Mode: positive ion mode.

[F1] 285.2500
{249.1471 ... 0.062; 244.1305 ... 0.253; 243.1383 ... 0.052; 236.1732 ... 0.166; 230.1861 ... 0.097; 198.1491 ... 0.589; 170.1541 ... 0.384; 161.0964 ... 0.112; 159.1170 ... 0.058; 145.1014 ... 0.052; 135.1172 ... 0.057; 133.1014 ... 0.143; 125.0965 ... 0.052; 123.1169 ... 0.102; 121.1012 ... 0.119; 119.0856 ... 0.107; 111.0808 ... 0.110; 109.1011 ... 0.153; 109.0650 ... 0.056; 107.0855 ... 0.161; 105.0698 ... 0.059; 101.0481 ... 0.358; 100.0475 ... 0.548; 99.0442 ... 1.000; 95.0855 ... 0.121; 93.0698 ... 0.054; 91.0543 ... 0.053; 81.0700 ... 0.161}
Fragments with one fitting formula: 81.0700 C6H9+. RT = 8.1 min

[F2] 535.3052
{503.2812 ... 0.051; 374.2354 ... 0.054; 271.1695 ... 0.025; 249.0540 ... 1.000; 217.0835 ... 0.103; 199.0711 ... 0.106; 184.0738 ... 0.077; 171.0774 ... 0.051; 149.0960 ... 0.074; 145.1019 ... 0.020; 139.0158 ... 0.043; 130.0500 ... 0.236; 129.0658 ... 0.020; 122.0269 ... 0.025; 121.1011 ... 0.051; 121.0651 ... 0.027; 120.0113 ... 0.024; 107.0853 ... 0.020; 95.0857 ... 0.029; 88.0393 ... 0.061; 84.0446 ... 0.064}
Fragments with one fitting formula: 149.0960 C10H13O+, 130.0500 C5H8NO3+, 121.1011 C9H13+, 88.0393 C3H6NO2+, 84.0446 C4H6NO+. RT = 8.2 min

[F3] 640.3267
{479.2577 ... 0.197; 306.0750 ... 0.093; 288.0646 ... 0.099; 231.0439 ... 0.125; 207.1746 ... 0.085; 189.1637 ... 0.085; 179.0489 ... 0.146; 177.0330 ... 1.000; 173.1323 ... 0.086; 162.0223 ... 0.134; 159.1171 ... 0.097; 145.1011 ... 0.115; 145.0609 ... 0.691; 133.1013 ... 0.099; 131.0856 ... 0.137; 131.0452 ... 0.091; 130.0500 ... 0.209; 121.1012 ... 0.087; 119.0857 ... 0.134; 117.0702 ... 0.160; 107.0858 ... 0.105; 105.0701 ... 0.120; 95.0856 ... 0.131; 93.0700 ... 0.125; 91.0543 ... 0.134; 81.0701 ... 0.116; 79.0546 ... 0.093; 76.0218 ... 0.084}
Tentatively leukotriene C4 methyl ester, CCCCCC=CCC=CC=CC=CC(SCC(NC(=O)CCC(N)C(=O)O)C(=O)NCC(=O)O)C(O)CCCC(=O)OC or a related isomer (C31H49N3O9S, [M+H]+). RT = 8.2 min.
Fragment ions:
- m/z 76.0218 C2H6NS+
- m/z 79.0546 C6H7+
- m/z 81.0701 C6H9+
- m/z 91.0543 C7H7+
- m/z 93.0700 C7H9+
- m/z 95.0856 C7H11+
- m/z 105.0701 C8H9+
- m/z 107.0858 C8H11+
- m/z 117.0702 C9H9+
- m/z 119.0857 C9H11+
- m/z 121.1012 C9H13+
- m/z 130.0500 C5H8NO3+
- m/z 131.0452 C4H7N2O3+
- m/z 131.0856 C10H11+
- m/z 133.1013 C10H13+
- m/z 145.0609 C5H9N2O3+
- m/z 145.1011 C11H13+
- m/z 159.1171 C12H15+
- m/z 162.0223 C5H8NO3S+
- m/z 173.1323 C13H17+
- m/z 189.1637 C14H21+
- m/z 207.1746 C14H23O+
- m/z 288.0646 C10H14N3O5S+
- m/z 306.0750 C10H16N3O6S+
- m/z 479.2577 C25H39N2O5S+ (C6H11NO4 lost)
Candidates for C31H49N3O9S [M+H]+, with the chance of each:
- leukotriene C4 methyl ester, CCCCCC=CCC=CC=CC=CC(SCC(NC(=O)CCC(N)C(=O)O)C(=O)NCC(=O)O)C(O)CCCC(=O)OC, p=0.20
- not listed, p=0.80

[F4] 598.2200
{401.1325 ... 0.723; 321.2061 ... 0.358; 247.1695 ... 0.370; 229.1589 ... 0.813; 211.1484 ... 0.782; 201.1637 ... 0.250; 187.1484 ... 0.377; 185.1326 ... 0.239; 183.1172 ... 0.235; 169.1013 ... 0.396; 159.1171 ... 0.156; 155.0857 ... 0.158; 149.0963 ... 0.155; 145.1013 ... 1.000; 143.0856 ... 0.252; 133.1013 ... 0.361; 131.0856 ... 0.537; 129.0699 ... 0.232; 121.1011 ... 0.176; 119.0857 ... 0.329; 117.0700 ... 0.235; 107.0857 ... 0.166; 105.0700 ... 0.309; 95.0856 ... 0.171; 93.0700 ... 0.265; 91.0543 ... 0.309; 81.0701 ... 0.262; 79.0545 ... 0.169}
Fragments with one fitting formula: 169.1013 C13H13+, 159.1171 C12H15+, 155.0857 C12H11+, 149.0963 C10H13O+, 145.1013 C11H13+, 143.0856 C11H11+, 133.1013 C10H13+, 131.0856 C10H11+, 129.0699 C10H9+, 121.1011 C9H13+, 119.0857 C9H11+, 117.0700 C9H9+, 107.0857 C8H11+, 105.0700 C8H9+, 95.0856 C7H11+, 93.0700 C7H9+, 91.0543 C7H7+, 81.0701 C6H9+, 79.0545 C6H7+. Commonly read as 91.0543 (benzyl or tropylium), though other structures fit. Tentative formulas, best first: C20H40NO19+ (100% of fragment height); C31H37NO9P+ (100% of fragment height). RT = 8.3 min

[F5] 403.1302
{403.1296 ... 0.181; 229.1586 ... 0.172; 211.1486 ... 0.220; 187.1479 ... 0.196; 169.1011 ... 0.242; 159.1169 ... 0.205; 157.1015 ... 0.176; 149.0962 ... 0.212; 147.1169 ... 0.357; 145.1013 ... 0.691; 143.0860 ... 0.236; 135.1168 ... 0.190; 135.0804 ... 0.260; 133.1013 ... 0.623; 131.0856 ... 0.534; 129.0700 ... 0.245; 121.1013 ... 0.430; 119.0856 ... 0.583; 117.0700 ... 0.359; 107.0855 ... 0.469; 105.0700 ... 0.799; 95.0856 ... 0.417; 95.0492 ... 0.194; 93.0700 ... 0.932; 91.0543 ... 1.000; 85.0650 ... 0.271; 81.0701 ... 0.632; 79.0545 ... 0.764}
Fragments with one fitting formula: 169.1011 C13H13+, 159.1169 C12H15+, 157.1015 C12H13+, 149.0962 C10H13O+, 147.1169 C11H15+, 145.1013 C11H13+, 143.0860 C11H11+, 135.1168 C10H15+, 135.0804 C9H11O+, 133.1013 C10H13+, 131.0856 C10H11+, 129.0700 C10H9+, 121.1013 C9H13+, 119.0856 C9H11+, 117.0700 C9H9+, 107.0855 C8H11+, 105.0700 C8H9+, 95.0856 C7H11+, 95.0492 C6H7O+, 93.0700 C7H9+, 91.0543 C7H7+, 85.0650 C5H9O+, 81.0701 C6H9+, 79.0545 C6H7+. Commonly read as 91.0543 (benzyl or tropylium), though other structures fit. Tentative formulas, best first: C21H24O6P+ (100% of fragment height). RT = 8.3 min

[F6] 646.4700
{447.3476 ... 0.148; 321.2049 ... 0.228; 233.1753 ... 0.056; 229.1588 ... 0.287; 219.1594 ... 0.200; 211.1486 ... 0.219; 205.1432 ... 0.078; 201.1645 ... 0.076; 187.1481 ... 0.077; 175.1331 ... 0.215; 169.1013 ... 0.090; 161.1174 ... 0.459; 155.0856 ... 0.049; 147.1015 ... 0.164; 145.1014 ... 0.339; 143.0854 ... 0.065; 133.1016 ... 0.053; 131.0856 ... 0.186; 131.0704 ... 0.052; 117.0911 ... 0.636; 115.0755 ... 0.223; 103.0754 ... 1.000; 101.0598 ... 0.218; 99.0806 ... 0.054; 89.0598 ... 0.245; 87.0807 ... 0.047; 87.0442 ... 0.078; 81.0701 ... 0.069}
Fragments with one fitting formula: 169.1013 C13H13+, 161.1174 C8H17O3+, 147.1015 C7H15O3+, 145.1014 C11H13+, 143.0854 C11H11+, 133.1016 C10H13+, 131.0856 C10H11+, 131.0704 C6H11O3+, 117.0911 C6H13O2+, 115.0755 C6H11O2+, 103.0754 C5H11O2+, 101.0598 C5H9O2+, 99.0806 C6H11O+, 89.0598 C4H9O2+, 87.0442 C4H7O2+, 81.0701 C6H9+. Commonly read as 89.0598 (polyethylene glycol unit), though other structures fit. Tentative formulas, best first: C38H64NO7+ (95% of fragment height). RT = 8.4 min

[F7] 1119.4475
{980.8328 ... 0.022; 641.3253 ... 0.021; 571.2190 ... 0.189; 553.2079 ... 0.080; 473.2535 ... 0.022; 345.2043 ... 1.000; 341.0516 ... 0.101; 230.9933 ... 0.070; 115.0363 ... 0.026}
A weak lead: SQMG 16:4, C25H40O11S, [2M+Na]+. This ion alone may not settle the call. RT = 8.4 min.
Fragment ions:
- m/z 345.2043 C19H30NaO4+

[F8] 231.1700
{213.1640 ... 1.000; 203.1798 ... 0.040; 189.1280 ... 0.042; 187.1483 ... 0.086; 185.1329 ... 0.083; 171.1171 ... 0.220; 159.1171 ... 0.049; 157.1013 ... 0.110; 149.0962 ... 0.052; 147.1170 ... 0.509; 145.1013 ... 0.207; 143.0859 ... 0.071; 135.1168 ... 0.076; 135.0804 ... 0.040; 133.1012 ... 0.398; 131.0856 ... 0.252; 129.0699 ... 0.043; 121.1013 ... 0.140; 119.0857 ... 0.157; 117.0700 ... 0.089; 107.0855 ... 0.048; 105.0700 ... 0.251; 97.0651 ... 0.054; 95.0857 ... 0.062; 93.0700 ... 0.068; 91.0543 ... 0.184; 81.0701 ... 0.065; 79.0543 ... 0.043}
Fragments with one fitting formula: 135.1168 C10H15+, 97.0651 C6H9O+, 95.0857 C7H11+, 81.0701 C6H9+. RT = 8.5 min

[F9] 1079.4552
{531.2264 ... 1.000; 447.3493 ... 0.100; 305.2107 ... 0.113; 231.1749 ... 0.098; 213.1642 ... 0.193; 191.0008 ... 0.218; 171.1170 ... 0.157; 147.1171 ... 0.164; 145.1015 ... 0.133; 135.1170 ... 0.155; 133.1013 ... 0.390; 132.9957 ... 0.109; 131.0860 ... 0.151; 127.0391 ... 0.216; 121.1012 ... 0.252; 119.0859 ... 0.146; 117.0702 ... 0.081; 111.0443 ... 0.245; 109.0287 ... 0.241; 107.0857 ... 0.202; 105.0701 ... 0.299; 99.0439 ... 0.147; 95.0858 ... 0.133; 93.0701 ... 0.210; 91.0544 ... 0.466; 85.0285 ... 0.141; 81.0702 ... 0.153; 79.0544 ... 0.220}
Fragments with one fitting formula: 171.1170 C13H15+, 147.1171 C11H15+, 145.1015 C11H13+, 135.1170 C10H15+, 133.1013 C10H13+, 131.0860 C10H11+, 127.0391 C6H7O3+, 121.1012 C9H13+, 119.0859 C9H11+, 117.0702 C9H9+, 111.0443 C6H7O2+, 109.0287 C6H5O2+, 107.0857 C8H11+, 105.0701 C8H9+, 99.0439 C5H7O2+, 95.0858 C7H11+, 93.0701 C7H9+, 91.0544 C7H7+, 85.0285 C4H5O2+, 81.0702 C6H9+, 79.0544 C6H7+. Commonly read as 91.0544 (benzyl or tropylium), though other structures fit. RT = 8.6 min

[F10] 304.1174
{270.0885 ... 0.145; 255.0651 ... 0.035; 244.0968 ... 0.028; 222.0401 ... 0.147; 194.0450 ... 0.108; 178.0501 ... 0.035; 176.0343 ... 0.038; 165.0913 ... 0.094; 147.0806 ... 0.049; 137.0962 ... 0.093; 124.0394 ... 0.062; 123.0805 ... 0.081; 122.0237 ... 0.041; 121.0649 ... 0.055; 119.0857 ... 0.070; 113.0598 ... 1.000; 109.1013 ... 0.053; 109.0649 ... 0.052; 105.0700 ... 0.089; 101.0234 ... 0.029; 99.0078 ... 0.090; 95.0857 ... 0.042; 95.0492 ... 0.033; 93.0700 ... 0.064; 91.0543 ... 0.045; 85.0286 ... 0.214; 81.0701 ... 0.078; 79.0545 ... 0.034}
Tentative formulas, best first: C16H18NO5+ (100% of fragment height). The first would be C16H17NO5 as [M+H]+. If C16H18NO5+: fragments: 222.0401 C10H8NO5+, 194.0450 C9H8NO4+, 165.0913 C10H13O2+, 147.0806 C10H11O+, 137.0962 C9H13O+, 124.0394 C6H6NO2+, 123.0805 C8H11O+, 122.0237 C6H4NO2+, 121.0649 C8H9O+, 119.0857 C9H11+, 113.0598 C6H9O2+, 109.1013 C8H13+, 109.0649 C7H9O+, 105.0700 C8H9+, 99.0078 C4H3O3+, 95.0857 C7H11+, 93.0700 C7H9+, 91.0543 C7H7+, 85.0286 C4H5O2+, 81.0701 C6H9+. RT = 8.6 min

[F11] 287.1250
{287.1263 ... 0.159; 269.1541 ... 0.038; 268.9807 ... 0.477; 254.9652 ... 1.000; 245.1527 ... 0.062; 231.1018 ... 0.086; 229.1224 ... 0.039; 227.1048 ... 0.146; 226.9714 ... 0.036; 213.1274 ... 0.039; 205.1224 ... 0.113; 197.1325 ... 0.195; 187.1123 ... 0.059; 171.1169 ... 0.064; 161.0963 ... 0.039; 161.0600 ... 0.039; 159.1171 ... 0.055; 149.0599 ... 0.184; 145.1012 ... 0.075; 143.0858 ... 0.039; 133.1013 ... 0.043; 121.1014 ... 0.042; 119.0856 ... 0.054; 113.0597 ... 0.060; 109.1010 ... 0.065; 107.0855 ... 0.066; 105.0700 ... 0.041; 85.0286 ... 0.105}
Ion formula probably C15H20NaO4+. This ion alone may not settle the call. Some main peaks are unassigned, so the spectrum may be mixed. RT = 8.7 min

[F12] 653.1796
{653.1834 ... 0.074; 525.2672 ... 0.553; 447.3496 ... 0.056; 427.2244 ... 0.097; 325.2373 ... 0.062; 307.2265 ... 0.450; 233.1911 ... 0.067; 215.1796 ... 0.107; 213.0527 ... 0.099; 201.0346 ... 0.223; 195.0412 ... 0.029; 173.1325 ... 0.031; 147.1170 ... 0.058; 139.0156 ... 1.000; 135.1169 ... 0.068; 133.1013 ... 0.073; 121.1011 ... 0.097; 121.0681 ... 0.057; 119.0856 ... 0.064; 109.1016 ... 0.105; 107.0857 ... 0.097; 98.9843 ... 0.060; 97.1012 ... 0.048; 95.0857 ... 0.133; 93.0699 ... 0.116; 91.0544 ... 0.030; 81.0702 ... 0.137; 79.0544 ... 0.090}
Fragments with one fitting formula: 147.1170 C11H15+, 135.1169 C10H15+, 133.1013 C10H13+, 121.1011 C9H13+, 119.0856 C9H11+, 109.1016 C8H13+, 107.0857 C8H11+, 95.0857 C7H11+, 93.0699 C7H9+, 81.0702 C6H9+, 79.0544 C6H7+. RT = 8.7 min

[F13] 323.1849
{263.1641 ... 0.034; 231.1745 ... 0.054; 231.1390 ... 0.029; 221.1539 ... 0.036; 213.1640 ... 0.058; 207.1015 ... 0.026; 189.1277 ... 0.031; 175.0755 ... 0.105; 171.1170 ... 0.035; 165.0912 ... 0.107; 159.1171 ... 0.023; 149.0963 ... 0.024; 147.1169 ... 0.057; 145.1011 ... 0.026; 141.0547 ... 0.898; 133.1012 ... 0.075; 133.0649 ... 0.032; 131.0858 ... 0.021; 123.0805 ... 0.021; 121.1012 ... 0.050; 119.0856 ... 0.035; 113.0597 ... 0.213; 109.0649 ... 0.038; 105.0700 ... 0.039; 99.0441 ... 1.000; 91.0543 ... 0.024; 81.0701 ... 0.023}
Ion formula probably C18H27O5+. RT = 8.7 min.
Fragment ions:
- m/z 99.0441 C5H7O2+
- m/z 113.0597 C6H9O2+
- m/z 121.1012 C9H13+
- m/z 133.1012 C10H13+ (C8H14O5 lost)
- m/z 141.0547 C7H9O3+ (C11H18O2 lost)
- m/z 147.1169 C11H15+ (C7H12O5 lost)
- m/z 165.0912 C10H13O2+ (C8H14O3 lost)
- m/z 175.0755 C11H11O2+ (C7H16O3 lost)
- m/z 213.1640 C16H21+ (C2H6O5 lost)
- m/z 231.1745 C16H23O+ (C2H4O4 lost)

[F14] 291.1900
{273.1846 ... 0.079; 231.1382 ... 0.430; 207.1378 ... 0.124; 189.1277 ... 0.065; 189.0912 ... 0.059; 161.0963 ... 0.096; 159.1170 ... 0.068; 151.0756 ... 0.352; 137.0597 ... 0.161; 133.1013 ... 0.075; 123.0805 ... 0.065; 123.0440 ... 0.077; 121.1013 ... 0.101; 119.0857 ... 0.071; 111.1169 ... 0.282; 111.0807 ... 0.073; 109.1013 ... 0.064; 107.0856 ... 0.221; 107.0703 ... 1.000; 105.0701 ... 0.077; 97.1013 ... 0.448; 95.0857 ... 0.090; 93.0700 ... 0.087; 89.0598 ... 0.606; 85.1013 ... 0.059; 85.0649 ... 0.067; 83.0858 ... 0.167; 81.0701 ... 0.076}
Fragments with one fitting formula: 159.1170 C12H15+, 133.1013 C10H13+, 121.1013 C9H13+, 119.0857 C9H11+, 111.1169 C8H15+, 111.0807 C7H11O+, 109.1013 C8H13+, 107.0856 C8H11+, 107.0703 C4H11O3+, 105.0701 C8H9+, 97.1013 C7H13+, 95.0857 C7H11+, 93.0700 C7H9+, 89.0598 C4H9O2+, 85.1013 C6H13+, 85.0649 C5H9O+, 83.0858 C6H11+, 81.0701 C6H9+. Commonly read as 89.0598 (polyethylene glycol unit), though other structures fit. RT = 8.7 min

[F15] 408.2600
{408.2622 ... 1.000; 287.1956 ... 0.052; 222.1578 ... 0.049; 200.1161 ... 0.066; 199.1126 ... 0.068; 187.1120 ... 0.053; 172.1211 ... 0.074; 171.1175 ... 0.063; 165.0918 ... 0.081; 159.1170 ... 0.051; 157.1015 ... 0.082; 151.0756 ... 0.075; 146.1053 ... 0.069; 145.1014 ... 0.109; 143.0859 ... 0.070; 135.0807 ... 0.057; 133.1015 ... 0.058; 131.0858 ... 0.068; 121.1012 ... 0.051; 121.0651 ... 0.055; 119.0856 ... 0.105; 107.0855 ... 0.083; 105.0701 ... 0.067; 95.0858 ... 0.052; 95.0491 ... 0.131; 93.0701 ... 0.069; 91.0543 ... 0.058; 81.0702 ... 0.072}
Fragments with one fitting formula: 171.1175 C13H15+, 165.0918 C10H13O2+, 159.1170 C12H15+, 157.1015 C12H13+, 151.0756 C9H11O2+, 145.1014 C11H13+, 143.0859 C11H11+, 135.0807 C9H11O+, 133.1015 C10H13+, 131.0858 C10H11+, 121.1012 C9H13+, 121.0651 C8H9O+, 119.0856 C9H11+, 107.0855 C8H11+, 105.0701 C8H9+, 95.0858 C7H11+, 95.0491 C6H7O+, 93.0701 C7H9+, 91.0543 C7H7+, 81.0702 C6H9+. Commonly read as 91.0543 (benzyl or tropylium), though other structures fit. Tentative formulas, best first: C19H38NO8+ (86% of fragment height). RT = 8.8 min

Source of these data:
Organism: Pseudo-nitzschia hasleana
Mass spectrometer: Q-Exactive
Preparation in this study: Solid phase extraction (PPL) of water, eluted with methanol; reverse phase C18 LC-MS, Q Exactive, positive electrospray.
Material: culture dissolved organic matter
Extract: unfiltered
Data set: Pseudonitzschia Metabolomes
